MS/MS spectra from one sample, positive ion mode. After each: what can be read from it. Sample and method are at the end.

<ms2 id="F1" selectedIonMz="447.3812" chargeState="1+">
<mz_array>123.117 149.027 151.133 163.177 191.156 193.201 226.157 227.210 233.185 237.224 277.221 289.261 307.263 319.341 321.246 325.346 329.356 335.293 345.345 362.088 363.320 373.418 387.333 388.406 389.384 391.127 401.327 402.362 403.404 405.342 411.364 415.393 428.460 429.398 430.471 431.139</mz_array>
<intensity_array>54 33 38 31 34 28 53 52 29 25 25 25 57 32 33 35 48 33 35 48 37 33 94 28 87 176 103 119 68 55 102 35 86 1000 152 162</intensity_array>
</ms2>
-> Precursor loses CH3NO to 402.362. By mass alone: 123.117 C9H15+. RT 30.2 min.

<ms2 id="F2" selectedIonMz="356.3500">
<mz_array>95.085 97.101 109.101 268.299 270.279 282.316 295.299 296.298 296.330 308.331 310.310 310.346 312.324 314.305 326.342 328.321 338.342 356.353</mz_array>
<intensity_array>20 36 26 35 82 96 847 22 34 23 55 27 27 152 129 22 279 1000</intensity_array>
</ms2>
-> Precursor loses H2O to 338.342, CH2O to 326.342, C3H6 to 314.305. Formula candidates: C22H46NO2+ (95% of fragment height). The first would be C22H45NO2 as [M+H]+. Assuming C22H46NO2+: main product ions: 338.342 C22H44NO+, 326.342 C21H44NO+, 314.305 C19H40NO2+, 310.310 C20H40NO+, 295.299 C20H39O+, 282.316 C19H40N+, 270.279 C17H36NO+, 268.299 C18H38N+, 97.101 C7H13+. RT 30.0 min.

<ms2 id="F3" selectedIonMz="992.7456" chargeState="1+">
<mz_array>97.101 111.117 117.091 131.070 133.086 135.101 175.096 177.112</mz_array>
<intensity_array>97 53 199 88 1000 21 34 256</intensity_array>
<ann>"C7H13+" "C8H15+" "C6H13O2+" "C6H11O3+" "C6H13O3+" "" "" "C8H17O4+"</ann>
</ms2>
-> Likely formula C50H102O17 ([M+NH4]+, ion C50H106NO17+). Estimated probability 0.90. RT 30.7 min.
Structure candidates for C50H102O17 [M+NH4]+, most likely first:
- CCCCCCCCCCCCCCCCCCOCCOCCOCCOCCOCCOCCOCCOCCOCCOCCOCCOCCOCCOCCOCCOCCO: 50%
- CC(C)CCCCCCCCCCCCCCCOCCOCCOCCOCCOCCOCCOCCOCCOCCOCCOCCOCCOCCOCCOCCOCCO: 5%
- something else: 45%

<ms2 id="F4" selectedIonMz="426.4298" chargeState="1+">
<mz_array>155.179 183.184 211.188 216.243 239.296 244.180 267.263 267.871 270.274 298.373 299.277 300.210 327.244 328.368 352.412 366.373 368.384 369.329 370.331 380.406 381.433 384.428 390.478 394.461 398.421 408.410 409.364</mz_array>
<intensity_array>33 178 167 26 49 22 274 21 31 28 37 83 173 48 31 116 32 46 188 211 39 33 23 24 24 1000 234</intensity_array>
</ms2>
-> The ion is C27H56NO2+. A better scan would help confirm this. Much of the strong signal is not assigned to this ion. RT 37.4 min.

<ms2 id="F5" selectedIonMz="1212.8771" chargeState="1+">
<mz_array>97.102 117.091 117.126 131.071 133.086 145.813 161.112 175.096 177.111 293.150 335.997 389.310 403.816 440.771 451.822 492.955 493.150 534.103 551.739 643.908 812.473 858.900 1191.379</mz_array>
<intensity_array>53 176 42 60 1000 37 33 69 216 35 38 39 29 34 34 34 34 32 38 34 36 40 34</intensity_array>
<ann>"C7H13+" "C6H13O2+" "C7H17O+" "C6H11O3+" "C6H13O3+" "" "" "C8H15O4+" "C8H17O4+" "" "" "" "" "" "" "" "" "" "" "" "" "" ""</ann>
</ms2>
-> Likely formula C60H122O22 ([M+NH4]+, ion C60H126NO22+). Estimated probability 0.86. RT 28.9 min.
Structure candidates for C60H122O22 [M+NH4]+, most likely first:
- CCCCCCCCCCCCCCCCCCOCCOCCOCCOCCOCCOCCOCCOCCOCCOCCOCCOCCOCCOCCOCCOCCOCCOCCOCCOCCOCCO: 49%
- something else: 51%

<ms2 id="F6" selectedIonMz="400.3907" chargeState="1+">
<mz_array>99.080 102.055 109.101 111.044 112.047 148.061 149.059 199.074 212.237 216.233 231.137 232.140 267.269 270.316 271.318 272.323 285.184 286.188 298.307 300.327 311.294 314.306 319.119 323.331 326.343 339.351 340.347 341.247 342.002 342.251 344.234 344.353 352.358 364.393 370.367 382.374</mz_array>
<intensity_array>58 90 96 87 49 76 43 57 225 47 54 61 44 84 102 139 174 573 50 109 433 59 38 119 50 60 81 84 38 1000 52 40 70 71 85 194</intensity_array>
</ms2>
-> By mass alone: 109.101 C8H13+, 102.055 C4H8NO2+. RT 33.5 min.

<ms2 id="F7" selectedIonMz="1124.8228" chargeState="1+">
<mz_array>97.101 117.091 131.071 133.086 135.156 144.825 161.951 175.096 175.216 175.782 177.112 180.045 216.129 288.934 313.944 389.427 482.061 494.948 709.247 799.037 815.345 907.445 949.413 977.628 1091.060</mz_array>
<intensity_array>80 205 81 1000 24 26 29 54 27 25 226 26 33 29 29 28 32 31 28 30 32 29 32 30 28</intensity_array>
<ann>"C7H13+" "C6H13O2+" "C6H11O3+" "C6H13O3+" "" "" "" "C8H15O4+" "" "" "C8H17O4+" "" "" "" "" "" "" "" "" "" "" "" "" "" ""</ann>
</ms2>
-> Best ion formula, uncertain: C56H118NO20+. Estimated probability 0.66. RT 29.5 min.
Structure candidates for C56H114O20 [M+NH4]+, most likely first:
- CCCCCCCCCCCCCCCCCCOCCOCCOCCOCCOCCOCCOCCOCCOCCOCCOCCOCCOCCOCCOCCOCCOCCOCCOCCO: 45%
- something else: 55%

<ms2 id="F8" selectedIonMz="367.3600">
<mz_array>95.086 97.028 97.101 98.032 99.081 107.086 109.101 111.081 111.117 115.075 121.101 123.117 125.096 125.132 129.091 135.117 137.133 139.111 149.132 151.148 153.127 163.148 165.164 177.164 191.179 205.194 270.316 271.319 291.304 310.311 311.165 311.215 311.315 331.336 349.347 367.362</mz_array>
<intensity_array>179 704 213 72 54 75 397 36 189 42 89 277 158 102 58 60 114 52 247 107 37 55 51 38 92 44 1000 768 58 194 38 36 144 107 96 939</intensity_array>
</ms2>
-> By mass alone: 165.164 C12H21+, 163.148 C12H19+, 151.148 C11H19+, 149.132 C11H17+, 137.133 C10H17+, 135.117 C10H15+, 125.132 C9H17+, 123.117 C9H15+, 121.101 C9H13+, 111.117 C8H15+, 109.101 C8H13+, 107.086 C8H11+, 97.101 C7H13+, 95.086 C7H11+. RT 38.4 min.

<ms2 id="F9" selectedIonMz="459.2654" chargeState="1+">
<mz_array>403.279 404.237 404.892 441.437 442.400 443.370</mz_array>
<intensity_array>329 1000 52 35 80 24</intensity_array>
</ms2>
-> Formula candidates: C27H40O4P+ (59% of fragment height). RT 33.3 min.

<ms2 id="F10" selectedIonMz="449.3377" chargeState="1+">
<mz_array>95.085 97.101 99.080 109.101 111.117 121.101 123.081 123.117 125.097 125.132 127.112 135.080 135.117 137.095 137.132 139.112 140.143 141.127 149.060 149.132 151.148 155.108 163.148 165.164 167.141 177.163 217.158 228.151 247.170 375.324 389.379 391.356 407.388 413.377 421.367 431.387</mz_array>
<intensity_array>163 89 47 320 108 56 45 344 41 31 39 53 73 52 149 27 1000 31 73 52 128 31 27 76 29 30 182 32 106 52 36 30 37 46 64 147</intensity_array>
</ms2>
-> By mass alone: 165.164 C12H21+, 151.148 C11H19+, 149.132 C11H17+, 140.143 C9H18N+, 137.132 C10H17+, 135.117 C10H15+, 123.117 C9H15+, 121.101 C9H13+, 111.117 C8H15+, 109.101 C8H13+, 97.101 C7H13+, 95.085 C7H11+. Formula candidates: C26H45N2O4+ (91% of fragment height). RT 33.8 min.

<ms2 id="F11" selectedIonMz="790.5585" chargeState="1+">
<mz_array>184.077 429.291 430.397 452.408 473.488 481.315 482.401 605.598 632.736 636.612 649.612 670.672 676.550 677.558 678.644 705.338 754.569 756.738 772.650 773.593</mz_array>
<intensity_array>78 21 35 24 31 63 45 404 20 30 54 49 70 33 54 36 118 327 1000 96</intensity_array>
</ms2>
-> Best ion formula, uncertain: C42H81NO10P+. Much of the strong signal is not assigned to this ion. RT 38.4 min.

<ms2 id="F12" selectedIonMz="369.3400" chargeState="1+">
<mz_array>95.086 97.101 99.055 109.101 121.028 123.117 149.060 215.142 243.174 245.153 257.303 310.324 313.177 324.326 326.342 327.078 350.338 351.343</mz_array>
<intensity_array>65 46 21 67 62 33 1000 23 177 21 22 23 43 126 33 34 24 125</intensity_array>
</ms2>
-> By mass alone: 109.101 C8H13+, 95.086 C7H11+. RT 34.6 min.

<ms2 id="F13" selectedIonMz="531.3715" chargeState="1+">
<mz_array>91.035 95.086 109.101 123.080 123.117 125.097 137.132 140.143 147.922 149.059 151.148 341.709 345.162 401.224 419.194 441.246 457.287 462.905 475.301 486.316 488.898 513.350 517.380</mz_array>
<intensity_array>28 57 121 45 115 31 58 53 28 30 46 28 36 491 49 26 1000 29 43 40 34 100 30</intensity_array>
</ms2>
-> By mass alone: 140.143 C9H18N+, 137.132 C10H17+, 123.117 C9H15+, 109.101 C8H13+, 95.086 C7H11+. RT 37.3 min.

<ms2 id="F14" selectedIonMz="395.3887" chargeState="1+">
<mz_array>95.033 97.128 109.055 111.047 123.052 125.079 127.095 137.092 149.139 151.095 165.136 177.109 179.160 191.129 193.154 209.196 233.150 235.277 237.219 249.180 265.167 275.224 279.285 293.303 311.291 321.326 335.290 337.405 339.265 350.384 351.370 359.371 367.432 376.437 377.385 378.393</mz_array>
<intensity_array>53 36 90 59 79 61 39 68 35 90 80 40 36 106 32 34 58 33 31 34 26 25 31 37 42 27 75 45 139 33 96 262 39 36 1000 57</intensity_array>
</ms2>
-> Best ion formula, uncertain: C26H51O2+. Much of the strong signal is not assigned to this ion. RT 37.6 min.

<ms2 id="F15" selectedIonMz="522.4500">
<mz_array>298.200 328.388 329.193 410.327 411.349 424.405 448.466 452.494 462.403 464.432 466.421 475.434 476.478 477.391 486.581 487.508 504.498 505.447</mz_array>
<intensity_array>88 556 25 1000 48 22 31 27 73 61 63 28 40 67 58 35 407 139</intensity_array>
<ann>"C16H28NO4+" "" "" "C24H44NO4+ (C8H16 lost)" "C25H47O4+ (C7H13N lost)" "" "" "" "" "" "" "" "" "C30H53O4+ (C2H7N lost)" "" "" "" "C32H59NO3+•"</ann>
</ms2>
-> Best ion formula, uncertain: C32H60NO4+. Estimated probability 0.60. RT 34.5 min.

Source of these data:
Sample origin: Homo sapiens
Instrument: LTQ Orbitrap Velos
Treatment: mock infection
Method: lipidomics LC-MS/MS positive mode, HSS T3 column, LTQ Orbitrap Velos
Material: primary human airway epithelial cells
Time: 0 h
Study: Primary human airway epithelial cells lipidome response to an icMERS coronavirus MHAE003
